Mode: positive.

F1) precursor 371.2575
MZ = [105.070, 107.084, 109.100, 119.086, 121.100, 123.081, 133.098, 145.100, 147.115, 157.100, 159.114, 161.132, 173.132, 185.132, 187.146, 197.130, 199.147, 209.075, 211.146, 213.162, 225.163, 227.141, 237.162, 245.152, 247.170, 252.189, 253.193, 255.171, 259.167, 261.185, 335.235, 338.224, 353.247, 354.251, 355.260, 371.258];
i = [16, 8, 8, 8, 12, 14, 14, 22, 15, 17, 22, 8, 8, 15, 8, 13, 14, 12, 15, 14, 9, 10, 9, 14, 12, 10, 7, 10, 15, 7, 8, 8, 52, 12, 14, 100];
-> Mass differences fit 2 H2O to 335.235. Small ions: 161.132 C12H17+, 157.100 C12H13+, 147.115 C11H15+, 145.100 C11H13+, 109.100 C8H13+, 107.084 C8H11+, 105.070 C8H9+. Retention 5.7 min.

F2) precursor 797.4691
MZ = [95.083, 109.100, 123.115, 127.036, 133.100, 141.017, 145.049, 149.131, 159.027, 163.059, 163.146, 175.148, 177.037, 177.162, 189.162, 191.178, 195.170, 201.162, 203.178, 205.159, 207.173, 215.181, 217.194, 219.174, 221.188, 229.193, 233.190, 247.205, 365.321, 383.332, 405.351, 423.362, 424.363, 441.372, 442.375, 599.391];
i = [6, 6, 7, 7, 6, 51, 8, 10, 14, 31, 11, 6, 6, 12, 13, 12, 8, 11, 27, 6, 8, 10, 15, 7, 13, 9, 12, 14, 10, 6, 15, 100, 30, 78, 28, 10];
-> Ion formula C42H69O14+; adduct and structure open. Retention 5.9 min.

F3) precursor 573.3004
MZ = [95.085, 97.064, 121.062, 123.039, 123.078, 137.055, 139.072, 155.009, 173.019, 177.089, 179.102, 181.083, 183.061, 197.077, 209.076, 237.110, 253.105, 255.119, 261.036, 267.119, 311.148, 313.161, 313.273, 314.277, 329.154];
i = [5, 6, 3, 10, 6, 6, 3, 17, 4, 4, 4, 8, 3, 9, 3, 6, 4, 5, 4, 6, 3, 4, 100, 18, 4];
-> Ion formula C25H50O12P+; adduct and structure open. A better scan would help confirm this. Retention 6.8 min.

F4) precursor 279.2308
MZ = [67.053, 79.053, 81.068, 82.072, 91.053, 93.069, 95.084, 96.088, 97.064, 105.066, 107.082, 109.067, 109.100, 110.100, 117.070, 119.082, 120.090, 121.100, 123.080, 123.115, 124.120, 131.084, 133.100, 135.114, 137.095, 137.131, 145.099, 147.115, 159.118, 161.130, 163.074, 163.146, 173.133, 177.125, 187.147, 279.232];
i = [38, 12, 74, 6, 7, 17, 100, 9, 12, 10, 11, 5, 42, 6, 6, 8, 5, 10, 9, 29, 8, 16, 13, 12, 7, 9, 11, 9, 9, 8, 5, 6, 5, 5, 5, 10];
ion = ["C5H7+", "C6H7+", "", "", "C7H7+", "C7H9+", "C7H11+", "", "C6H9O+", "", "", "", "C8H13+", "", "", "", "", "", "", "C9H15+", "", "C10H11+", "C10H13+", "", "C9H13O+", "C10H17+", "", "C11H15+", "", "", "", "C12H19+", "", "C12H17O+", "", "precursor"]
-> Probably FA 18:3, C18H30O2, as [M+H]+. Retention 8.1 min.

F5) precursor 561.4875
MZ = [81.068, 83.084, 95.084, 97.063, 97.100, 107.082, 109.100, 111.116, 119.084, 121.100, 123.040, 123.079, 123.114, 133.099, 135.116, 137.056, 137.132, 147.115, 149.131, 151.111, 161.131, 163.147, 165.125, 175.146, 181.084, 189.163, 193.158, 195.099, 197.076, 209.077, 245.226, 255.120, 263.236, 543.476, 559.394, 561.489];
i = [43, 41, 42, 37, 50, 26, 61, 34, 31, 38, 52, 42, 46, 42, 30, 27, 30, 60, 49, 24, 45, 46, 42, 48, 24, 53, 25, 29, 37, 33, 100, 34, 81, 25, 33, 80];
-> Small ions: 163.147 C12H19+, 161.131 C12H17+, 149.131 C11H17+, 147.115 C11H15+, 137.132 C10H17+, 135.116 C10H15+, 133.099 C10H13+, 119.084 C9H11+, 111.116 C8H15+, 109.100 C8H13+, 97.100 C7H13+, 95.084 C7H11+, 83.084 C6H11+. Retention 8.5 min.

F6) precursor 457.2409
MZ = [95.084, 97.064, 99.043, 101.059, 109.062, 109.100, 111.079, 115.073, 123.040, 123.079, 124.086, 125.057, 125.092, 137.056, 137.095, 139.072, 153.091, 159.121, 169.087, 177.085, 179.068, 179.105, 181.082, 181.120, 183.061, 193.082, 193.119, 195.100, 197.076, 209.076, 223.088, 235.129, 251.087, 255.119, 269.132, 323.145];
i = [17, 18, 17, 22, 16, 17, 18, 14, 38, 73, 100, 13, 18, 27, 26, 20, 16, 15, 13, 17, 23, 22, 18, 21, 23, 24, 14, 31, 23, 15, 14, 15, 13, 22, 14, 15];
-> Small ions: 124.086 C6H10N3+, 109.100 C8H13+, 101.059 C5H9O2+, 95.084 C7H11+. Retention 11.4 min.

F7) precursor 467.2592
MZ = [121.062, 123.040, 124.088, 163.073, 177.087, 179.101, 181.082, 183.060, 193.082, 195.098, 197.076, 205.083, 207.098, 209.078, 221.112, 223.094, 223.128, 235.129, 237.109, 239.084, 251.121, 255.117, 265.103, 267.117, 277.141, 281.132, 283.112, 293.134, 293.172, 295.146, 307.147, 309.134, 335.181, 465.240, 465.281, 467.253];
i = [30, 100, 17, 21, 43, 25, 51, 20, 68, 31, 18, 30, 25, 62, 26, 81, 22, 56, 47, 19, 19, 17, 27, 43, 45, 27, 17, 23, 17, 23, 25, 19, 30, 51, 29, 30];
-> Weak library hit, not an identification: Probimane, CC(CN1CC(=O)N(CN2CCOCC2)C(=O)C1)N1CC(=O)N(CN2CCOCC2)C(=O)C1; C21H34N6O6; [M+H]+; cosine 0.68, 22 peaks. Retention 13.0 min.

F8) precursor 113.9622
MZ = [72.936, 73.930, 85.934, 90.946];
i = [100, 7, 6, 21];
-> Reads as iron adduct ion (FeC2H4NO+). Retention 13.3 min.

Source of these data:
Study organism: Homo sapiens
Mass spectrometer: maXis
Method: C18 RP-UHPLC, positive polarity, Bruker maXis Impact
Extract: ethanol
Project: CIAO C18-LC-MS/MS Positive Polarity
